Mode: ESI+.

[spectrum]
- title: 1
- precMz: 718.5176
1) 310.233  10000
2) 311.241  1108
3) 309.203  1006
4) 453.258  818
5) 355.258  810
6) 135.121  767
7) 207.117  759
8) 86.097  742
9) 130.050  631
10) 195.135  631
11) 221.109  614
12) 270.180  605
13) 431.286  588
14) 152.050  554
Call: Small ions: 152.050 C11H6N+, 130.050 C5H8NO3+. It comes off at 5.5 min.

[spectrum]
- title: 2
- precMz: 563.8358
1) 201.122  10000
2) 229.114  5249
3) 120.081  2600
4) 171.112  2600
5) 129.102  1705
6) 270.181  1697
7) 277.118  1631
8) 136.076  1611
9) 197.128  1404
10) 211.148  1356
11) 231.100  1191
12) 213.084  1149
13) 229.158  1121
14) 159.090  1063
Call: Small ions: 136.076 C8H10NO+, 120.081 C8H10N+. Possible markers: 136.076 (tyrosine immonium), 120.081 (phenylalanine immonium). It comes off at 3.8 min.

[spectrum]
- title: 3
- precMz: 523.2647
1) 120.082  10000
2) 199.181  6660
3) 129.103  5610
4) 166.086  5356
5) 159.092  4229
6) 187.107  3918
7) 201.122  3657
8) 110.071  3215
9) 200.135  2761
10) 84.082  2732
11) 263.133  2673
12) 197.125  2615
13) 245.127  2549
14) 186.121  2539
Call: Small ions: 159.092 C10H11N2+, 110.071 C5H8N3+. Possible markers: 159.092 (tryptophan immonium), 110.071 (histidine immonium). It comes off at 3.9 min.

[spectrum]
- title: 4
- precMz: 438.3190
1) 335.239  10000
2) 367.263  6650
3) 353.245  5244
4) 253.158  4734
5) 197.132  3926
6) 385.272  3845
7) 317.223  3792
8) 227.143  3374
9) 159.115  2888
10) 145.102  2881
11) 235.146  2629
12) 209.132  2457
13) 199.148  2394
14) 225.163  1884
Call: Ion C25H44NO5+, likely [M+NH4]+ of C25H40O5; structure open. It comes off at 5.8 min.

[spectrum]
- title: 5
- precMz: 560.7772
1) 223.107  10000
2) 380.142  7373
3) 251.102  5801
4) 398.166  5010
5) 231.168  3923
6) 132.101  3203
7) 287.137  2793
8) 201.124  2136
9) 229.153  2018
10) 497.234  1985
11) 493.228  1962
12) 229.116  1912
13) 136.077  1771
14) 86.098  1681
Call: Unknown. It comes off at 4.0 min.

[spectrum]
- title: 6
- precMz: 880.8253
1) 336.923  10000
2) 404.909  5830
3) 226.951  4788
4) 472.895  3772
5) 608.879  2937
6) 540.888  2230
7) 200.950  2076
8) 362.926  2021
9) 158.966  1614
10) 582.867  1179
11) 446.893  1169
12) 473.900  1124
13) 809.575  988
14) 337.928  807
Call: Probably not a sample metabolite as such: salt cluster ion, C10H15O26PNa13+. Confidence 0.81. It comes off at 13.3 min.

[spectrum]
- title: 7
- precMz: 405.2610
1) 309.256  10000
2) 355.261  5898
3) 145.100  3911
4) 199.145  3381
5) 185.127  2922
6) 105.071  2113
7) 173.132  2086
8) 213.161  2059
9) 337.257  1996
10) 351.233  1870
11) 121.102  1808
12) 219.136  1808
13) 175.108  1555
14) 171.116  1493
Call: Composition C24H37O5+; not identified further. It comes off at 5.9 min.

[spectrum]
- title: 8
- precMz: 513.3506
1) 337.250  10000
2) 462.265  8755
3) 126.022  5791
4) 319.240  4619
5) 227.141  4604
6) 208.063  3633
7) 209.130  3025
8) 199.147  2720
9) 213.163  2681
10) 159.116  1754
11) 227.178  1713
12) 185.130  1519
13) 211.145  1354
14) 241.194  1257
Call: Ion formula probably C27H49N2O7+. It comes off at 4.8 min.

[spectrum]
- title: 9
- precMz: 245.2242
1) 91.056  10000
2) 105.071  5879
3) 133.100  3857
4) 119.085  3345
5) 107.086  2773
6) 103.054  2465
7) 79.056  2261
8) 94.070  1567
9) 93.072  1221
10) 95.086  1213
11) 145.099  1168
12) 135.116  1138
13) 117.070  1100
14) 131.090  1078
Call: Ion formula probably C18H29+. This ion alone may not settle the call. It comes off at 7.9 min.

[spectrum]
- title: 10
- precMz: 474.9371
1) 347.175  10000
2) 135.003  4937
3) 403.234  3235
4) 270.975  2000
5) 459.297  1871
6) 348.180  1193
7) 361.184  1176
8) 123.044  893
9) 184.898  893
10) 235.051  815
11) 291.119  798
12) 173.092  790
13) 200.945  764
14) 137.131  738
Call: Small ions: 173.092 C7H13N2O3+, 123.044 C7H7O2+. It comes off at 9.7 min.

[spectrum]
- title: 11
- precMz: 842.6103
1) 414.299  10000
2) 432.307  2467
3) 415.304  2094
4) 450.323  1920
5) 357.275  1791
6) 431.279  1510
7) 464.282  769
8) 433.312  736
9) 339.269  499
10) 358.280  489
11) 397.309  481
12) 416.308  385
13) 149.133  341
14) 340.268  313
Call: Ion formula probably C50H84NO9+. This ion alone may not settle the call. Confidence 0.59. It comes off at 5.6 min.
Peak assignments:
- 431.279 = C26H39O5+
- 414.299 = C26H40NO3+
- 397.309 = C27H41O2+
- 339.269 = C24H35O+

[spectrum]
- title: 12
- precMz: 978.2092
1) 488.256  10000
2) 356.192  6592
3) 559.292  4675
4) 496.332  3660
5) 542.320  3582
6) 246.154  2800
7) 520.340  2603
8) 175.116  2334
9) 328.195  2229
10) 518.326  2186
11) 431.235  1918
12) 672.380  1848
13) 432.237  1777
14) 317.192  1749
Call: Ion formula probably C42H44NO26+. It comes off at 6.5 min.

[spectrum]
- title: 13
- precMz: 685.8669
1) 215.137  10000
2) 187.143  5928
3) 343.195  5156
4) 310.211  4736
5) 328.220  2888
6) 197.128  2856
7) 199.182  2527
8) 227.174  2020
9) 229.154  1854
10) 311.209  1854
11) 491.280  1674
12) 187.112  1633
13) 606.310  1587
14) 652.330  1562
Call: No confident match or formula. It comes off at 4.0 min.

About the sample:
Organism or sample type: Mus musculus
MS platform: maXis 4G
Preparation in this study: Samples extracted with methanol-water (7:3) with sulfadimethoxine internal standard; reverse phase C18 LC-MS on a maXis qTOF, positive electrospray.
Material: jejunum
Treatment: vehicle
Extract: methanol-water (7:3)
Title: Bile acids gavage experiment
